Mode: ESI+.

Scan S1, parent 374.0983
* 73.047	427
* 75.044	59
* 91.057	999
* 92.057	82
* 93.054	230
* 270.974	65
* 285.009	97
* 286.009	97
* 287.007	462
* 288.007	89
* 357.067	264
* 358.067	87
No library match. No confident formula. By mass alone: 93.054 C3H9O3+, 75.044 C3H7O2+. It comes off at 588 s.

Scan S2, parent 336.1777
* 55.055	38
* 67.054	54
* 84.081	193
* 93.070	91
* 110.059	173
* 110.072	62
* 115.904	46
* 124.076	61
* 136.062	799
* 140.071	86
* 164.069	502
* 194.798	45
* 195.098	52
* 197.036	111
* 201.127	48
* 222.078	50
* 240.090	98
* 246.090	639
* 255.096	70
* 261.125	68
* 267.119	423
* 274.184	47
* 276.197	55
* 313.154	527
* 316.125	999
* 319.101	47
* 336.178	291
The ion is C16H27NNaO5+. Another ion of the same compound would help confirm this. It comes off at 189 s.

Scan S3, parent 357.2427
* 67.055	120 (C5H7+)
* 69.071	76 (C5H9+)
* 81.070	321 (C6H9+)
* 93.070	150 (C7H9+)
* 95.086	427 (C7H11+)
* 97.101	91 (C7H13+)
* 105.071	76 (C8H9+)
* 107.085	457 (C8H11+)
* 109.101	719 (C8H13+)
* 119.086	280 (C9H11+)
* 121.101	999 (C9H13+)
* 133.102	94 (C10H13+)
* 135.117	165 (C10H15+)
* 147.118	75
* 149.133	122 (C11H17+)
* 159.118	106
* 161.133	256 (C12H17+ loss of C11H16O3)
* 171.118	90 (C13H15+ loss of C10H18O3)
* 185.133	104 (C14H17+ loss of C9H16O3)
* 189.163	74 (C14H21+ loss of C9H12O3)
* 203.143	130 (C14H19O+ loss of C9H14O2)
* 211.149	95
* 231.137	90 (C15H19O2+ loss of C8H14O)
* 317.179	279
* 334.330	71
* 335.189	999
* 339.235	280
* 357.240	137 (precursor)
The ion is C23H33O3+. Confidence 0.99. It comes off at 382 s.

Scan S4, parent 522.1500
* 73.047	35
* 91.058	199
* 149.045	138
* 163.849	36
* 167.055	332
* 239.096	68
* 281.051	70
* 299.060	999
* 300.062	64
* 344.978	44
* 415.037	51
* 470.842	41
Likely siloxane background ion. Confidence 0.95. It comes off at 591 s.

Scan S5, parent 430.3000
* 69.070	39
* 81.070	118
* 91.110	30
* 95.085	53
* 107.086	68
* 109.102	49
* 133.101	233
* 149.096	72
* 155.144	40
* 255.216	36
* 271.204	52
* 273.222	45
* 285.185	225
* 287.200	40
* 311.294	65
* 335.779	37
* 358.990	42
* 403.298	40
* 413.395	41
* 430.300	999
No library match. No confident formula. By mass alone: 149.096 C10H13O+, 133.101 C10H13+, 109.102 C8H13+, 107.086 C8H11+, 95.085 C7H11+, 81.070 C6H9+, 69.070 C5H9+. It comes off at 405 s.

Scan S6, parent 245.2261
* 67.054	127 (C5H7+ loss of C13H22)
* 69.070	90 (C5H9+ loss of C13H20)
* 79.054	92 (C6H7+ loss of C12H22)
* 81.070	155 (C6H9+ loss of C12H20)
* 93.070	433 (C7H9+ loss of C11H20)
* 95.085	405 (C7H11+ loss of C11H18)
* 97.065	148
* 107.085	282 (C8H11+ loss of C10H18)
* 109.101	151 (C8H13+ loss of C10H16)
* 119.085	287 (C9H11+ loss of C9H18)
* 121.101	320 (C9H13+ loss of C9H16)
* 131.086	109 (C10H11+ loss of C8H18)
* 133.101	374 (C10H13+ loss of C8H16)
* 135.117	143 (C10H15+ loss of C8H14)
* 143.086	84
* 145.101	87 (C11H13+ loss of C7H16)
* 147.116	333 (C11H15+ loss of C7H14)
* 149.132	336 (C11H17+ loss of C7H12)
* 159.117	315 (C12H15+ loss of C6H14)
* 161.132	327 (C12H17+ loss of C6H12)
* 171.116	102
* 175.148	368 (C13H19+ loss of C5H10)
* 185.132	158
* 187.148	502 (C14H19+ loss of C4H10)
* 203.180	248 (C15H23+ loss of C3H6)
* 217.159	141
* 227.179	615
* 245.226	999 (precursor)
The ion is C18H29+. Confidence 1.00. It comes off at 426 s.

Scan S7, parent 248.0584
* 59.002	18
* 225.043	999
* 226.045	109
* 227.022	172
Likely siloxane background ion. Confidence 0.95. It comes off at 680 s.

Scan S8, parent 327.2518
* 67.054	143 (C5H7+)
* 69.070	103 (C5H9+)
* 71.086	318 (C5H11+)
* 81.070	177 (C6H9+)
* 83.086	107 (C6H11+)
* 85.065	125 (C5H9O+)
* 93.070	401 (C7H9+)
* 95.085	546 (C7H11+)
* 97.101	142 (C7H13+)
* 99.080	390 (C6H11O+)
* 107.086	314 (C8H11+)
* 109.101	141 (C8H13+)
* 111.080	159 (C7H11O+)
* 119.085	118 (C9H11+)
* 121.101	293 (C9H13+)
* 125.096	157 (C8H13O+)
* 133.102	128 (C10H13+ loss of C9H22O4)
* 135.117	173 (C10H15+ loss of C9H20O4)
* 137.096	146 (C9H13O+ loss of C10H22O3)
* 141.128	106 (C9H17O+ loss of C10H18O3)
* 147.117	113 (C11H15+ loss of C8H20O4)
* 151.112	93 (C10H15O+ loss of C9H20O3)
* 157.101	97 (C12H13+ loss of C7H22O4)
* 268.121	356
* 277.217	358 (C18H29O2+ loss of CH6O2)
* 291.194	98
* 295.226	313 (C18H31O3+ loss of CH4O)
* 298.130	999
C19H35O4+; most likely C19H34O4 as [M+H]+. No structure assigned. Confidence 0.82. It comes off at 292 s.

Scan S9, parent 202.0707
* 70.065	47 (C4H8N+ loss of C4H4O5)
* 72.081	24
* 84.044	20
* 84.081	69 (C5H10N+ loss of C3H2O5)
* 86.060	22
* 98.060	24
* 100.076	37 (C5H10NO+ loss of C3H2O4)
* 102.055	234 (C4H8NO2+ loss of C4H4O3)
* 114.055	20
* 116.070	55 (C5H10NO2+ loss of C3H2O3)
* 128.070	420 (C6H10NO2+ loss of C2H2O3)
* 133.034	58
* 138.055	22
* 142.050	86 (C6H8NO3+ loss of C2H4O2)
* 142.086	115
* 149.012	19
* 156.065	623 (C7H10NO3+ loss of CH2O2)
* 156.101	42
* 156.975	93
* 157.069	20
* 161.029	97
* 174.985	59
* 179.990	213
* 184.079	21
* 184.096	39
* 184.969	46
* 198.001	67
* 202.071	999 (precursor)
C8H12NO5+; most likely C8H11NO5 as [M+H]+. No structure assigned. Confidence 0.71. It comes off at 19 s.

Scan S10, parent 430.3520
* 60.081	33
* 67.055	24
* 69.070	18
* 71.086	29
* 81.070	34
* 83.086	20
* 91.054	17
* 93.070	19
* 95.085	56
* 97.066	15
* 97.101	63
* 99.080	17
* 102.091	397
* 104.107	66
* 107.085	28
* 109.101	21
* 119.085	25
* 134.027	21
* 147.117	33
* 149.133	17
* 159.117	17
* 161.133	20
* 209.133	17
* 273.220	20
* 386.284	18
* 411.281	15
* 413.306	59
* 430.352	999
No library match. Candidate ion formulas, none certain: C24H48NO5+ (83% of fragment height). Assuming C24H48NO5+: assigned ions: 161.133 C12H17+, 159.117 C12H15+, 149.133 C11H17+, 147.117 C11H15+, 119.085 C9H11+, 109.101 C8H13+, 107.085 C8H11+, 99.080 C6H11O+, 97.101 C7H13+, 95.085 C7H11+, 93.070 C7H9+, 91.054 C7H7+, 83.086 C6H11+, 81.070 C6H9+, 71.086 C5H11+, 69.070 C5H9+, 67.055 C5H7+. It comes off at 277 s.

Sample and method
Organism or sample type: Mus musculus
Acquired on: Q Exactive
Treatment: MV
Material: stool
Latitude and longitude as deposited: 42.06 N, 87.67 W
Sleep: sleep deprivation
Time: post stress
Extract: methanol-water (1:1)
Strain: C57BL/6N
Method: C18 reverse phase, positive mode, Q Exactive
Dataset: ONR Primary - Stool
